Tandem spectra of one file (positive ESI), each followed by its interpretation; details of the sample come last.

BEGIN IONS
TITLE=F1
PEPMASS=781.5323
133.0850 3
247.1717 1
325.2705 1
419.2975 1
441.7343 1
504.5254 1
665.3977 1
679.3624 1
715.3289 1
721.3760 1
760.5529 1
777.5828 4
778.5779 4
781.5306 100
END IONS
Tentative composition C38H78NaO14+. Another ion of the same compound would help confirm this. tR 6.6 min.

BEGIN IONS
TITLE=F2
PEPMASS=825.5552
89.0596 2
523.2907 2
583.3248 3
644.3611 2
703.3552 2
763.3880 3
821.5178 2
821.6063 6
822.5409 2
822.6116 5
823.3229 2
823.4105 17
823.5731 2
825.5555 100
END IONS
Tentative composition C40H82NaO15+. Another ion of the same compound would help confirm this. tR 6.6 min.

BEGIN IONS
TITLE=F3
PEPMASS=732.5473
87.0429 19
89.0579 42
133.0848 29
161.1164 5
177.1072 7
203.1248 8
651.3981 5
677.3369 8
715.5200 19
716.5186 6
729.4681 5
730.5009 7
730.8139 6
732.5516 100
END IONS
Mass differences fit NH3 to 715.5200. Fragments with one fitting formula: 87.0429 C4H7O2+. tR 6.6 min.

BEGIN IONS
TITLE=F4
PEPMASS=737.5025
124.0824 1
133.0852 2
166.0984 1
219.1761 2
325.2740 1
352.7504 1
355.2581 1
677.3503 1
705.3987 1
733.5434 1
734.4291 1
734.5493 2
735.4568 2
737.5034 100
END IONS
The ion is C36H74NaO13+. Another ion of the same compound would help confirm this. tR 6.6 min.

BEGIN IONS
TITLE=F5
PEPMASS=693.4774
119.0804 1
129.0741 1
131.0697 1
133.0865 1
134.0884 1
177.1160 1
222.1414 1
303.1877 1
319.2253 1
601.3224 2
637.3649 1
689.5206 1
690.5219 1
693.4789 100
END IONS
Tentative composition C36H69O12+. This scan alone may not settle the call. tR 6.6 min.

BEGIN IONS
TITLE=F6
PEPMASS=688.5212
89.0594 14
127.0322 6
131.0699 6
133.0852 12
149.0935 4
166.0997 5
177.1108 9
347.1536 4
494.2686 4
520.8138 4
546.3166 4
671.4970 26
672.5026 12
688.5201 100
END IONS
Tentative composition C34H74NO12+. tR 6.6 min.

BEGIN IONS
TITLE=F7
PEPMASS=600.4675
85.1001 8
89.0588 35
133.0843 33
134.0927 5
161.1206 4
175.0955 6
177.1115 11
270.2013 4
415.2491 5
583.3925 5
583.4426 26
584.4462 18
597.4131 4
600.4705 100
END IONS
[M+NH4]+ of C30H62O10; a weak lead is Polidocanol, CCCCCCCCCCCCOCCOCCOCCOCCOCCOCCOCCOCCOCCO or something close to it. tR 6.6 min.
Ranked candidates for C30H62O10 [M+NH4]+: 61% Polidocanol, CCCCCCCCCCCCOCCOCCOCCOCCOCCOCCOCCOCCOCCO; 39% none of these
Assigned peaks: m/z 85.1001 C6H13+; m/z 89.0588 C4H9O2+; m/z 161.1206 C11H15N+•; m/z 175.0955 C8H15O4+; m/z 177.1115 C8H17O4+; m/z 583.4426 C30H63O10+; m/z 600.4705 precursor

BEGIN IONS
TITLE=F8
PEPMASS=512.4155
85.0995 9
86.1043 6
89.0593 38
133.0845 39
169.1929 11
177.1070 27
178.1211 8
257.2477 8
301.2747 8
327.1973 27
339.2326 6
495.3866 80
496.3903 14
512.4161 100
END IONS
Tentative composition C26H58NO8+. This scan alone may not settle the call. tR 6.7 min.

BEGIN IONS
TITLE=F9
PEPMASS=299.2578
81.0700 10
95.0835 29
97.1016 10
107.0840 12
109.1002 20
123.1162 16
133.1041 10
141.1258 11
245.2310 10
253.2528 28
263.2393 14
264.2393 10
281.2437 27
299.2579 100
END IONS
The ion is C18H35O3+. tR 6.7 min.

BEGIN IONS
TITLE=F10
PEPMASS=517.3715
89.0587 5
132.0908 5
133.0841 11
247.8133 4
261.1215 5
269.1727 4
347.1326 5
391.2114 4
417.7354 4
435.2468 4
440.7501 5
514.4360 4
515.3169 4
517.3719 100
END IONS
Tentative composition C28H53O8+. This scan alone may not settle the call. tR 6.7 min.

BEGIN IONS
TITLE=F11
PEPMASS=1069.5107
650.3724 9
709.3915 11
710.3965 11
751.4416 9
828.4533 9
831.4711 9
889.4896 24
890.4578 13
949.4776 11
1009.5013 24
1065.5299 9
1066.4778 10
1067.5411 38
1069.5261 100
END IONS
Tentative composition C51H82NaO22+. This scan alone may not settle the call. tR 6.7 min.
Assigned peaks: m/z 709.3915 C39H58NaO10+; m/z 710.3965 C39H59NaO10+•; m/z 890.4578 C45H71NaO16+•; m/z 1069.5261 precursor

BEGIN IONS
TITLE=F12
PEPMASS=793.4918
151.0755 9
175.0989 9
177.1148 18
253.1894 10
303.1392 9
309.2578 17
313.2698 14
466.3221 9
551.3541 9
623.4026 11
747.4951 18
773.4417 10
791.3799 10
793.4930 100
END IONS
The ion is C38H74NaO15+. Another ion of the same compound would help confirm this. tR 6.7 min.

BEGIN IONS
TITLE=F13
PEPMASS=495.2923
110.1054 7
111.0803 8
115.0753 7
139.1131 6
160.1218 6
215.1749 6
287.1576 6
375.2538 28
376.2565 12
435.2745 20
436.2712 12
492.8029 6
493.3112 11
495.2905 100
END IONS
Tentative composition C25H44NaO8+. tR 6.8 min.

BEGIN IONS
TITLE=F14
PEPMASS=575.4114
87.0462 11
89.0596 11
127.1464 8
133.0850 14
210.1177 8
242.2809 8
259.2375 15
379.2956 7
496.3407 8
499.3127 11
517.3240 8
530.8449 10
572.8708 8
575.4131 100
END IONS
The ion is C29H60NaO9+. Another ion of the same compound would help confirm this. tR 6.8 min.

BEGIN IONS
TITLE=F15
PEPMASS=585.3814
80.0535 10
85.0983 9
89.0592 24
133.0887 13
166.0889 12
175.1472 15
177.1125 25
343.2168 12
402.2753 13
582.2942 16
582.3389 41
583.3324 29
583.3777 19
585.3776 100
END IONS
Fragments with one fitting formula: 89.0592 C4H9O2+. Commonly read as 89.0592 (polyethylene glycol unit), though other structures fit. tR 6.8 min.

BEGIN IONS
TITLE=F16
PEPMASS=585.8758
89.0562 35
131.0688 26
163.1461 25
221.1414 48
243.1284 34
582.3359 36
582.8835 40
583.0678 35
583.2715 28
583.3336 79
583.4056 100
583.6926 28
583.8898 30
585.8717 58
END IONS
No annotation. tR 6.8 min.

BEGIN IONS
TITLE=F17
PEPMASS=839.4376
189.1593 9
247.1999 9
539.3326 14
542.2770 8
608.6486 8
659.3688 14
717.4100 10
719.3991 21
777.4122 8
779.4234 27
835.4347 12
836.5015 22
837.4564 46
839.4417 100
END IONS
Tentative composition C41H68NaO16+. This scan alone may not settle the call. tR 6.8 min.

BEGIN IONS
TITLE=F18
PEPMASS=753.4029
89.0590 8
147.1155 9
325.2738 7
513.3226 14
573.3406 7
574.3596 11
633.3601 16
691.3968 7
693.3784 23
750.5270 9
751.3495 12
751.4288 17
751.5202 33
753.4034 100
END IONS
Mass differences fit C2H4O2 to 693.3784, C6H12O6 to 573.3406. Fragments with one fitting formula: 89.0590 C4H9O2+. Commonly read as 89.0590 (polyethylene glycol unit), though other structures fit. tR 6.8 min.

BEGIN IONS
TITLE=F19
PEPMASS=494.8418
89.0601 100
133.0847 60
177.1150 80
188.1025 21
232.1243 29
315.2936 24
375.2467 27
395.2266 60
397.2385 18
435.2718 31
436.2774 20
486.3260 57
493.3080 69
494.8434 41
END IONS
Fragments with one fitting formula: 89.0601 C4H9O2+. Commonly read as 89.0601 (polyethylene glycol unit), though other structures fit. tR 6.8 min.

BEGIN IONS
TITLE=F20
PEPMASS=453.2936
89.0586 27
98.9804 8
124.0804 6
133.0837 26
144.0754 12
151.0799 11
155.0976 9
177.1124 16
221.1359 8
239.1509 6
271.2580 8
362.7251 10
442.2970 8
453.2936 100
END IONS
Fragments with one fitting formula: 89.0586 C4H9O2+. Commonly read as 89.0586 (polyethylene glycol unit), though other structures fit. tR 6.8 min.

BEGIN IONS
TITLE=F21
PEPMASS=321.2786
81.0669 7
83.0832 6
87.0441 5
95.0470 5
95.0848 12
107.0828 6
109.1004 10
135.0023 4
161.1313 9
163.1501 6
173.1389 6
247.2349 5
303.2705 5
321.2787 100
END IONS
The ion is C21H37O2+. tR 6.8 min.

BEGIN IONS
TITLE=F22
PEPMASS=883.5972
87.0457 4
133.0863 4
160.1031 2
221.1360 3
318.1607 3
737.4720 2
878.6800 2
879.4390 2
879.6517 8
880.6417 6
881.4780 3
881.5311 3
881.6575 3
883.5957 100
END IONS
Tentative composition C43H88NaO16+. Another ion of the same compound would help confirm this. tR 6.8 min.

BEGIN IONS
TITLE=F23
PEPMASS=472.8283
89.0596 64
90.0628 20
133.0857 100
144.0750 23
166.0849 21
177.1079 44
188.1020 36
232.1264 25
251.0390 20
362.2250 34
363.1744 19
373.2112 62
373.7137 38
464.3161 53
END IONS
Fragments with one fitting formula: 89.0596 C4H9O2+. Commonly read as 89.0596 (polyethylene glycol unit), though other structures fit. tR 6.8 min.

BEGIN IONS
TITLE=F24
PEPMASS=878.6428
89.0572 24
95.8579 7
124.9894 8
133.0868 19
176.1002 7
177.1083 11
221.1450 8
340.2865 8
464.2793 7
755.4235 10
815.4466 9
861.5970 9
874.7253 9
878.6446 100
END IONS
Tentative composition C43H92NO16+. This scan alone may not settle the call. tR 6.8 min.

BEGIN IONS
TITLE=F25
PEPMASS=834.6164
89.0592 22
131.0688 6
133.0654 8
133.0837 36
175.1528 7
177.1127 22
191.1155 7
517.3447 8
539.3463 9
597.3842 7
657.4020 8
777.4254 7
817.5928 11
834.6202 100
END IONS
Fragments with one fitting formula: 89.0592 C4H9O2+. Commonly read as 89.0592 (polyethylene glycol unit), though other structures fit. tR 6.9 min.

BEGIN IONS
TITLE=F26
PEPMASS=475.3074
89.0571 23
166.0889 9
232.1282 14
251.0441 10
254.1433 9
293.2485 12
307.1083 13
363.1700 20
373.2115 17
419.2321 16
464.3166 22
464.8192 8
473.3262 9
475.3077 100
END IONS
No annotation. tR 6.9 min.

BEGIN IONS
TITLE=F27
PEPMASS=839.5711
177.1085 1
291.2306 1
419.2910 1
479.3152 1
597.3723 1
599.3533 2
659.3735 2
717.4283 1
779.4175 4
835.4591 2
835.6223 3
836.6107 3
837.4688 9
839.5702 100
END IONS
Tentative composition C41H84NaO15+. Another ion of the same compound would help confirm this. tR 6.9 min.

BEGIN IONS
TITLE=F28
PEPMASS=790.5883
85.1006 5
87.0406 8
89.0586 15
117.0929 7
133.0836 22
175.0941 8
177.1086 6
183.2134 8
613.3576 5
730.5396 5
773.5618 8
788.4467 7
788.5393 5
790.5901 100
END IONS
The ion is C39H84NO14+. This scan alone may not settle the call. tR 6.9 min.

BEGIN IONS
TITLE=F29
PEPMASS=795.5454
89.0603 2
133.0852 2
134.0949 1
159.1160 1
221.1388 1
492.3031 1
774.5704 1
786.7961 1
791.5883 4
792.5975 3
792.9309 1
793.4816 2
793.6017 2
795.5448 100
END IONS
Tentative composition C39H80NaO14+. Another ion of the same compound would help confirm this. tR 6.9 min.

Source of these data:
Species: Homo sapiens
Mass spectrometer: maXis
Study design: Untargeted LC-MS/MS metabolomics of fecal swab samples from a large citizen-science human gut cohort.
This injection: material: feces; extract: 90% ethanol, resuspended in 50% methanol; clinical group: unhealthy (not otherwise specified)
Project: AmericanGut3K dataset
Accession: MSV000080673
